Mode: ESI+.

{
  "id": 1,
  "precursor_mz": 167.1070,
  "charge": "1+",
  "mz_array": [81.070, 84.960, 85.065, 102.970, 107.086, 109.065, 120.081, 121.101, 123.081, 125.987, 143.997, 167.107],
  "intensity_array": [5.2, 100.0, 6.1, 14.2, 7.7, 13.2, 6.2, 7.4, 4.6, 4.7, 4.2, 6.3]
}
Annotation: Likely formula C10H14O2 ([M+H]+, ion C10H15O2+). Some main peaks are unassigned, so the spectrum may be mixed. Retention 1.7 min.

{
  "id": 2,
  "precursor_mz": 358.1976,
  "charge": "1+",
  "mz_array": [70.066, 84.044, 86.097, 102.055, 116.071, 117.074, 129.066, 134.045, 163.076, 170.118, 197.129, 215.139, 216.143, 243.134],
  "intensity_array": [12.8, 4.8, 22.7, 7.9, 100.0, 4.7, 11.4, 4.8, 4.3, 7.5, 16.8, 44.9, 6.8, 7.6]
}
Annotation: [M+H]+ of C16H27N3O6; a weak lead is Glu-Ile-Pro, CCC(C)C(NC(=O)C(N)CCC(=O)O)C(=O)N1CCCC1C(=O)O or something close to it. Likely class: Carboxylic acids and derivatives. Retention 1.7 min.
Fragment ions: m/z 70.066 C4H8N+; m/z 84.044 C4H6NO+; m/z 86.097 C5H12N+; m/z 102.055 C4H8NO2+; m/z 116.071 C5H10NO2+; m/z 129.066 C5H9N2O2+; m/z 134.045 C4H8NO4+; m/z 163.076 C10H11O2+; m/z 170.118 C9H16NO2+; m/z 197.129 C10H17N2O2+; m/z 215.139 C10H19N2O3+; m/z 243.134 C11H19N2O4+
Chance of each structure for C16H27N3O6 [M+H]+: Glu-Ile-Pro, CCC(C)C(NC(=O)C(N)CCC(=O)O)C(=O)N1CCCC1C(=O)O, p=0.24; Glu-Leu-Pro, CC(C)CC(NC(=O)C(N)CCC(=O)O)C(=O)N1CCCC1C(=O)O, p=0.11; other, p=0.65

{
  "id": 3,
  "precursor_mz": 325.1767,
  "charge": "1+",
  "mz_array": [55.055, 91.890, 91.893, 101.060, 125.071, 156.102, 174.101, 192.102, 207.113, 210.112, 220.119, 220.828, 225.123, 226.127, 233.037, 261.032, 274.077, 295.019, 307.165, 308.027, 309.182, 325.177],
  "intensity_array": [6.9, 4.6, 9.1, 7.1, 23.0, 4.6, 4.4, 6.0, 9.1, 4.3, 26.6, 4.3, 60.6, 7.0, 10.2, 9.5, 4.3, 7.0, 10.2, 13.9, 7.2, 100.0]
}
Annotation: Tentative composition C16H25N2O5+. This scan alone may not settle the call. Retention 1.7 min.
Fragment ions: m/z 55.055 C4H7+; m/z 101.060 C5H9O2+; m/z 125.071 C6H9N2O+; m/z 156.102 C8H14NO2+; m/z 192.102 C11H14NO2+; m/z 207.113 C11H15N2O2+; m/z 220.119 C9H18NO5+; m/z 225.123 C11H17N2O3+; m/z 325.177 C16H25N2O5+ (precursor)

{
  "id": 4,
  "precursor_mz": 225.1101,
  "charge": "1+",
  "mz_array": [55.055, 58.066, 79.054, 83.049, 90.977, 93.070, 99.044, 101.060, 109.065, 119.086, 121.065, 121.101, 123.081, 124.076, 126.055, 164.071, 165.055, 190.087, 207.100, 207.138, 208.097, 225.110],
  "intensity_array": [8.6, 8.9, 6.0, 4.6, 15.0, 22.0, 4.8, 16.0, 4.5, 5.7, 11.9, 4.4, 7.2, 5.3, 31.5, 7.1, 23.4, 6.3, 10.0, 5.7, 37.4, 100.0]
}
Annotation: Likely formula C10H18O4 ([M+Na]+, ion C10H18NaO4+). Retention 1.7 min.

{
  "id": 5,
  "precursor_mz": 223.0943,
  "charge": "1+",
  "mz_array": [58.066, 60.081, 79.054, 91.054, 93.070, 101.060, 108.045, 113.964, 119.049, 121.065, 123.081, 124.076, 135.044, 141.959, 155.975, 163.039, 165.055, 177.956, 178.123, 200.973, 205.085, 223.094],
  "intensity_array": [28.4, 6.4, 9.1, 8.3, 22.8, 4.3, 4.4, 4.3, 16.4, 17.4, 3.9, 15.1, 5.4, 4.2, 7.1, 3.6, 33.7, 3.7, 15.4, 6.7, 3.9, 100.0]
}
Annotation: Likely formula C10H16O4 ([M+Na]+, ion C10H16NaO4+). Retention 1.7 min.

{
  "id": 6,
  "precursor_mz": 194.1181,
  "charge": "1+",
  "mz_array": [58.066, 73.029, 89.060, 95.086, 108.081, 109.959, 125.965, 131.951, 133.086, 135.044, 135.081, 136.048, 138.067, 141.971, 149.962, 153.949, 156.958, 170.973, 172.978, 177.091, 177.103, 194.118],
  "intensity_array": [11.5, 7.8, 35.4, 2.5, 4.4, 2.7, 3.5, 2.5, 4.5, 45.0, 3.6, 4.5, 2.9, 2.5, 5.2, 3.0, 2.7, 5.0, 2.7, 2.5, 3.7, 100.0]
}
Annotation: Tentative composition C11H16NO2+. Retention 1.7 min.
Fragment ions: m/z 58.066 C3H8N+; m/z 73.029 C3H5O2+; m/z 95.086 C7H11+ (loss of C4H5NO2); m/z 108.081 C7H10N+ (loss of C4H6O2); m/z 135.044 C8H7O2+ (loss of C3H9N); m/z 135.081 C9H11O+ (loss of C2H5NO); m/z 177.091 C11H13O2+ (loss of NH3); m/z 194.118 C11H16NO2+ (precursor)
Chance of each structure for C11H16NO2 [M]+: (3-carboxyphenyl)methyl-trimethylazanium, C[N+](C)(C)Cc1cccc(C(=O)O)c1, p=0.30; (4-carboxyphenyl)methyl-trimethylazanium, C[N+](C)(C)Cc1ccc(C(=O)O)cc1, p=0.05; other, p=0.65

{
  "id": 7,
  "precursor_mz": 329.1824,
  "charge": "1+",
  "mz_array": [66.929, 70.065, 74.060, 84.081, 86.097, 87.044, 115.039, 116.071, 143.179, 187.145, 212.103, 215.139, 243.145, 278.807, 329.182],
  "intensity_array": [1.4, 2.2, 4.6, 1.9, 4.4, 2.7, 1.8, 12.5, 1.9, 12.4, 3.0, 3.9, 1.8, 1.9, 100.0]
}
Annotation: Tentative composition C14H25N4O5+. This scan alone may not settle the call. Retention 1.7 min.
Fragment ions: m/z 70.065 C4H8N+; m/z 74.060 C3H8NO+; m/z 84.081 C5H10N+; m/z 86.097 C5H12N+; m/z 87.044 C4H7O2+; m/z 115.039 C5H7O3+; m/z 116.071 C5H10NO2+; m/z 187.145 C9H19N2O2+; m/z 212.103 C9H14N3O3+; m/z 215.139 C10H19N2O3+; m/z 243.145 C10H19N4O3+ (loss of C4H6O2); m/z 329.182 C14H25N4O5+ (precursor)
Chance of each structure for C14H24N4O5 [M+H]+: CC(N)C(=O)NC(C)C(=O)NC(C)C(=O)N1CCCC1C(=O)O, p=0.22; Asn-Val-Pro, CC(C)C(NC(=O)C(N)CC(N)=O)C(=O)N1CCCC1C(=O)O, p=0.05; other, p=0.73

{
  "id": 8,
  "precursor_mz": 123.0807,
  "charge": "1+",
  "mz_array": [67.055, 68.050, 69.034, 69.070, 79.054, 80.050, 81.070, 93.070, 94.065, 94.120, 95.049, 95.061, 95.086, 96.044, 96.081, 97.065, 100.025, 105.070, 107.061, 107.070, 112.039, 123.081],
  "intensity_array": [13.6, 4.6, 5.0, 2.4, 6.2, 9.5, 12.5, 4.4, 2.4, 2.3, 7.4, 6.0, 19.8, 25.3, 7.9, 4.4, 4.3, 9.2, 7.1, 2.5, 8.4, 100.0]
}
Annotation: Composition C8H11O+; not identified further. Possibly formed in the source. Retention 1.8 min.
Fragment ions: m/z 67.055 C5H7+ (loss of C3H4O); m/z 69.034 C4H5O+ (loss of C4H6); m/z 69.070 C5H9+ (loss of C3H2O); m/z 79.054 C6H7+ (loss of C2H4O); m/z 81.070 C6H9+ (loss of C2H2O); m/z 93.070 C7H9+ (loss of CH2O); m/z 95.049 C6H7O+ (loss of C2H4); m/z 95.086 C7H11+ (loss of CO); m/z 97.065 C6H9O+ (loss of C2H2); m/z 105.070 C8H9+ (loss of H2O); m/z 123.081 C8H11O+ (precursor)

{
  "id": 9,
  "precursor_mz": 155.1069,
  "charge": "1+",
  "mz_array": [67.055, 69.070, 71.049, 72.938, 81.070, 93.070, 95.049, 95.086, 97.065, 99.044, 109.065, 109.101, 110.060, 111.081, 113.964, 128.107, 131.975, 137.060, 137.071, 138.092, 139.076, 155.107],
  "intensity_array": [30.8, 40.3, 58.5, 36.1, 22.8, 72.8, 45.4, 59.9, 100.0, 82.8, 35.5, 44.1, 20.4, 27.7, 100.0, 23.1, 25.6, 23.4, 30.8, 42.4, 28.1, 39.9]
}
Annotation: Composition C9H15O2+; not identified further. Possibly formed in the source. Retention 1.8 min.
Fragment ions: m/z 67.055 C5H7+ (loss of C4H8O2); m/z 69.070 C5H9+ (loss of C4H6O2); m/z 71.049 C4H7O+ (loss of C5H8O); m/z 81.070 C6H9+ (loss of C3H6O2); m/z 93.070 C7H9+ (loss of C2H6O2); m/z 95.049 C6H7O+ (loss of C3H8O); m/z 95.086 C7H11+ (loss of C2H4O2); m/z 97.065 C6H9O+ (loss of C3H6O); m/z 99.044 C5H7O2+ (loss of C4H8); m/z 109.065 C7H9O+ (loss of C2H6O); m/z 109.101 C8H13+ (loss of CH2O2); m/z 111.081 C7H11O+ (loss of C2H4O); m/z 139.076 C8H11O2+ (loss of CH4); m/z 155.107 C9H15O2+ (precursor)

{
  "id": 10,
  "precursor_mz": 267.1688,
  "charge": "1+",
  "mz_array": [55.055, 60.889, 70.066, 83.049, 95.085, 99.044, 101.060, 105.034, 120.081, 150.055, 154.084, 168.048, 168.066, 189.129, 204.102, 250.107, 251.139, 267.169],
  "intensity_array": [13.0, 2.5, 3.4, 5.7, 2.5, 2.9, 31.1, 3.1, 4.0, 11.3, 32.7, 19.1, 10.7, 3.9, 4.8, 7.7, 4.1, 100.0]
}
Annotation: Small ions: 120.081 C8H10N+, 101.060 C5H9O2+, 99.044 C5H7O2+, 95.085 C7H11+, 83.049 C5H7O+, 70.066 C4H8N+, 55.055 C4H7+. Retention 1.8 min.

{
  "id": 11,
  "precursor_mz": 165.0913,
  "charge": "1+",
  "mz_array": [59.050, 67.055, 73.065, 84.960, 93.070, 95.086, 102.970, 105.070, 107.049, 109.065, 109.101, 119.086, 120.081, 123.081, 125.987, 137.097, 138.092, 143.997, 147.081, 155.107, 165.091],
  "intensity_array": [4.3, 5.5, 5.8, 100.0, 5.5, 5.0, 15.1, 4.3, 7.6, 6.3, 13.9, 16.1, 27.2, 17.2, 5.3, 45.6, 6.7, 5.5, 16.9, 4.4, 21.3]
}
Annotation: Neutral losses: H2O to 147.081, CO to 137.097, C2H2O to 123.081, CH2O2 to 119.086. Small ions: 137.097 C9H13O+, 123.081 C8H11O+, 120.081 C8H10N+, 119.086 C9H11+, 109.101 C8H13+, 109.065 C7H9O+, 107.049 C7H7O+, 95.086 C7H11+, 93.070 C7H9+, 73.065 C4H9O+, 67.055 C5H7+. Often a marker: 120.081 (phenylalanine immonium); isomers are possible. Retention 1.9 min.

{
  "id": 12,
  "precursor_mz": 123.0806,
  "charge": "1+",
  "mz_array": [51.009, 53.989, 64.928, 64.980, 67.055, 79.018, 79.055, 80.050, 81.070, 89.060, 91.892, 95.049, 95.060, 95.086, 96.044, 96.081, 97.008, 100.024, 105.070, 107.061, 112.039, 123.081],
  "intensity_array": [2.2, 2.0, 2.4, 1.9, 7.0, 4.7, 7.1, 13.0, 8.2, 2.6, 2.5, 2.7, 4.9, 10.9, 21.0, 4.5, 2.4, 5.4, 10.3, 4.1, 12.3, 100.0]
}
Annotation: Composition C8H11O+; not identified further. Possibly formed in the source. Retention 1.9 min.

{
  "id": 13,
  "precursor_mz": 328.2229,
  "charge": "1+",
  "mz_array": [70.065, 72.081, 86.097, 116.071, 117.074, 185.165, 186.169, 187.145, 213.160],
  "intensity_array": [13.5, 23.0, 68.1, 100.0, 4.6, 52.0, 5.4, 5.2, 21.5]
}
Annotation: [M+H]+ of C16H29N3O4; a weak lead is Leu-Val-Pro, CC(C)CC(N)C(=O)NC(C(=O)N1CCCC1C(=O)O)C(C)C or something close to it. Likely class: Carboxylic acids and derivatives. Retention 2.0 min.
Fragment ions: m/z 70.065 C4H8N+; m/z 72.081 C4H10N+; m/z 86.097 C5H12N+; m/z 116.071 C5H10NO2+; m/z 185.165 C10H21N2O+; m/z 187.145 C9H19N2O2+; m/z 213.160 C11H21N2O2+
Chance of each structure for C16H29N3O4 [M+H]+: Ile-Val-Pro, CCC(C)C(N)C(=O)NC(C(=O)N1CCCC1C(=O)O)C(C)C, p=0.10; Val-Ile-Pro, CCC(C)C(NC(=O)C(N)C(C)C)C(=O)N1CCCC1C(=O)O, p=0.08; Leu-Val-Pro, CC(C)CC(N)C(=O)NC(C(=O)N1CCCC1C(=O)O)C(C)C, p=0.06; Val-Leu-Pro, CC(C)CC(NC(=O)C(N)C(C)C)C(=O)N1CCCC1C(=O)O, p=0.04; other, p=0.72

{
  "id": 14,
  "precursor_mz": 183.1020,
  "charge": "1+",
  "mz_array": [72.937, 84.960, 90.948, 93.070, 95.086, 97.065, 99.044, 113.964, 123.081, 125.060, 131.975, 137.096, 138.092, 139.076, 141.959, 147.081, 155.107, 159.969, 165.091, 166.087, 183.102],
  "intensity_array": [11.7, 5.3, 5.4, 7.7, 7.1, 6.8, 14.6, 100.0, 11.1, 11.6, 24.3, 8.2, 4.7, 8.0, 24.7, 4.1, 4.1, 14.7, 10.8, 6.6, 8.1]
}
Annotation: Reads as inorganic or metal-containing ion. Retention 2.1 min.

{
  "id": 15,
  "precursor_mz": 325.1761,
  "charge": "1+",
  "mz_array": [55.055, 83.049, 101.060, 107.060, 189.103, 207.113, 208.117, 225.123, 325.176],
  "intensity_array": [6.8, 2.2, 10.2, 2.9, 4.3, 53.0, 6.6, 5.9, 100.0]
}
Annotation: Tentative composition C16H25N2O5+. This scan alone may not settle the call. Retention 2.1 min.
Fragment ions: m/z 55.055 C4H7+; m/z 83.049 C5H7O+; m/z 101.060 C5H9O2+; m/z 107.060 C6H7N2+; m/z 189.103 C11H13N2O+; m/z 207.113 C11H15N2O2+; m/z 225.123 C11H17N2O3+; m/z 325.176 C16H25N2O5+ (precursor)

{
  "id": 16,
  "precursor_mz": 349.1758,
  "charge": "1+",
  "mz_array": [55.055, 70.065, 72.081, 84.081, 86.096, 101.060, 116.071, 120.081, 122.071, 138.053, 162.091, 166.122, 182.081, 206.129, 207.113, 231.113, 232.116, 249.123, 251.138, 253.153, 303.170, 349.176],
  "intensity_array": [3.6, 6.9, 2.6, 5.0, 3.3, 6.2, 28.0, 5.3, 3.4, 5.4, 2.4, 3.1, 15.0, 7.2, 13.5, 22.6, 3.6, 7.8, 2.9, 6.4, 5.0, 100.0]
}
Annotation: Likely formula C18H24N2O5 ([M+H]+, ion C18H25N2O5+). This scan alone may not settle the call. Retention 2.3 min.
Fragment ions: m/z 55.055 C4H7+; m/z 70.065 C4H8N+; m/z 72.081 C4H10N+; m/z 84.081 C5H10N+; m/z 86.096 C5H12N+; m/z 101.060 C5H9O2+; m/z 116.071 C5H10NO2+; m/z 120.081 C8H10N+; m/z 162.091 C10H12NO+; m/z 182.081 C9H12NO3+; m/z 207.113 C11H15N2O2+; m/z 231.113 C13H15N2O2+; m/z 249.123 C13H17N2O3+; m/z 349.176 C18H25N2O5+ (precursor)
Chance of each structure for C18H24N2O5 [M+H]+: Enalaprilat, CC(NC(CCc1ccccc1)C(=O)O)C(=O)N1CCCC1C(=O)O, p=0.36; Funebrine, CC1OC(=O)C(N=Cc2ccc(CO)n2C2C(=O)OC(C)C2C)C1C, p=0.05; CCCC(=O)NC(Cc1ccc(O)cc1)C(=O)N1CCCC1C(=O)O (in silico), p=0.04; other, p=0.55

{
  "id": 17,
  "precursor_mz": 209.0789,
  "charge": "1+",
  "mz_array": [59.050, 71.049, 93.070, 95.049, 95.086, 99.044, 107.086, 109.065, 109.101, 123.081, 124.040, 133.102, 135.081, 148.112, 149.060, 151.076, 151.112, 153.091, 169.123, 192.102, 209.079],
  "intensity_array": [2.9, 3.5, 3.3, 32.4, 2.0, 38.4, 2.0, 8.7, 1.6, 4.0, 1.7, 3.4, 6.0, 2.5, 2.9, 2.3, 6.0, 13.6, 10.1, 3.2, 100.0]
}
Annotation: Small ions: 153.091 C9H13O2+, 123.081 C8H11O+, 109.065 C7H9O+, 107.086 C8H11+, 99.044 C5H7O2+, 95.086 C7H11+, 95.049 C6H7O+, 93.070 C7H9+, 71.049 C4H7O+, 59.050 C3H7O+. Retention 2.3 min.

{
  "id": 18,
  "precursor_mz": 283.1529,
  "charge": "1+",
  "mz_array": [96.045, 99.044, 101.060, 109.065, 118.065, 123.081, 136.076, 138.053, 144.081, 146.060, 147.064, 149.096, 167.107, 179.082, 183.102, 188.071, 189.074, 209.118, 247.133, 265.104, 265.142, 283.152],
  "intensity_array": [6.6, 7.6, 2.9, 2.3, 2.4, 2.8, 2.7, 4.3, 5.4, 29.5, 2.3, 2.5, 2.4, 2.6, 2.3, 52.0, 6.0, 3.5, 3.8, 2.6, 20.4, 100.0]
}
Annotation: Tentative composition C13H24NaO5+. This scan alone may not settle the call. Retention 2.4 min.

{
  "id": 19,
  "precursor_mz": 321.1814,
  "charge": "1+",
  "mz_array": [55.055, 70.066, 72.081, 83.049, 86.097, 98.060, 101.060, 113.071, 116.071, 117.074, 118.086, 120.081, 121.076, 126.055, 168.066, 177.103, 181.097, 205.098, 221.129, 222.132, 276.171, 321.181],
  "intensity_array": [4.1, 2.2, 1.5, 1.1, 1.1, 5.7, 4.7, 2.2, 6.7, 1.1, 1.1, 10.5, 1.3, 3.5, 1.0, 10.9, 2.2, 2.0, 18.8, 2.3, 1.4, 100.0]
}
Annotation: Tentative composition C17H25N2O4+. Another ion of the same compound would help confirm this. Retention 2.4 min.
Fragment ions: m/z 55.055 C4H7+; m/z 70.066 C4H8N+; m/z 72.081 C4H10N+; m/z 83.049 C5H7O+; m/z 86.097 C5H12N+; m/z 98.060 C5H8NO+; m/z 101.060 C5H9O2+; m/z 113.071 C5H9N2O+; m/z 116.071 C5H10NO2+; m/z 118.086 C5H12NO2+; m/z 120.081 C8H10N+; m/z 121.076 C7H9N2+; m/z 126.055 C6H8NO2+; m/z 168.066 C8H10NO3+; m/z 177.103 C10H13N2O+; m/z 181.097 C9H13N2O2+; m/z 205.098 C11H13N2O2+; m/z 221.129 C12H17N2O2+; m/z 321.181 C17H25N2O4+ (precursor)

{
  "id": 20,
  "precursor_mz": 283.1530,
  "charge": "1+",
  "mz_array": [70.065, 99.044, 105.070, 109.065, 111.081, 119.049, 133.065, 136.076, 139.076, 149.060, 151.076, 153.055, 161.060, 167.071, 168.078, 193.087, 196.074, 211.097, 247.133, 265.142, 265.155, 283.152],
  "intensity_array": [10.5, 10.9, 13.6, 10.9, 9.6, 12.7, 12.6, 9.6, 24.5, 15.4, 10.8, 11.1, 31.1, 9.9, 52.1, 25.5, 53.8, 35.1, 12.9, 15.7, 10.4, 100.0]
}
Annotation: Neutral losses: H2O to 265.142, 2 H2O to 247.133. Small ions: 167.071 C9H11O3+, 153.055 C8H9O3+, 151.076 C9H11O2+, 139.076 C8H11O2+, 136.076 C8H10NO+, 111.081 C7H11O+, 109.065 C7H9O+, 105.070 C8H9+, 99.044 C5H7O2+, 70.065 C4H8N+. Often a marker: 136.076 (tyrosine immonium), 70.065 (proline immonium); isomers are possible. Retention 2.6 min.

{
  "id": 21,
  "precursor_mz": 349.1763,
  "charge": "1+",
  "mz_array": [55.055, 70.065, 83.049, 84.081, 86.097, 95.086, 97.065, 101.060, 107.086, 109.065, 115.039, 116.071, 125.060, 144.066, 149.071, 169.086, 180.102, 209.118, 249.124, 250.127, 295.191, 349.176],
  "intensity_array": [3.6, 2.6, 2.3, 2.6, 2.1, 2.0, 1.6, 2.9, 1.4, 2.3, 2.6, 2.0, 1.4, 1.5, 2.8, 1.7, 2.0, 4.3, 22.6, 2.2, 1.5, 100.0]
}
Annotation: Tentative composition C18H25N2O5+. This scan alone may not settle the call. Retention 2.7 min.
Fragment ions: m/z 55.055 C4H7+; m/z 70.065 C4H8N+; m/z 83.049 C5H7O+; m/z 84.081 C5H10N+; m/z 86.097 C5H12N+; m/z 95.086 C7H11+; m/z 97.065 C6H9O+; m/z 101.060 C5H9O2+; m/z 107.086 C8H11+; m/z 109.065 C7H9O+; m/z 115.039 C5H7O3+; m/z 116.071 C5H10NO2+; m/z 125.060 C7H9O2+; m/z 144.066 C6H10NO3+; m/z 149.071 C8H9N2O+; m/z 169.086 C9H13O3+; m/z 180.102 C10H14NO2+; m/z 209.118 C12H17O3+; m/z 249.124 C13H17N2O3+; m/z 349.176 C18H25N2O5+ (precursor)

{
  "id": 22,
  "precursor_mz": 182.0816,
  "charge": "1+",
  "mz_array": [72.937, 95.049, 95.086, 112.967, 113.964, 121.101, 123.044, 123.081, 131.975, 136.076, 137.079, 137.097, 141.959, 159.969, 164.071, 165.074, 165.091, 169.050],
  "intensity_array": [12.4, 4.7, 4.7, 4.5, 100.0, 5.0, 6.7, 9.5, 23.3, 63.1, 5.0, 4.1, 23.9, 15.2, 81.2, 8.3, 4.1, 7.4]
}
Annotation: Likely formula C9H11NO3 ([M+H]+, ion C9H12NO3+). Some main peaks are unassigned, so the spectrum may be mixed. Retention 2.7 min.

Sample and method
Source: Homo sapiens
Mass spectrometer: Q Exactive
Study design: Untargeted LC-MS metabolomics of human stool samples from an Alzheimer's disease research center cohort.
Sample: material: stool
Data set: U19 Stanford ADRC Samples
Keywords: metabolomics, stool samples
MassIVE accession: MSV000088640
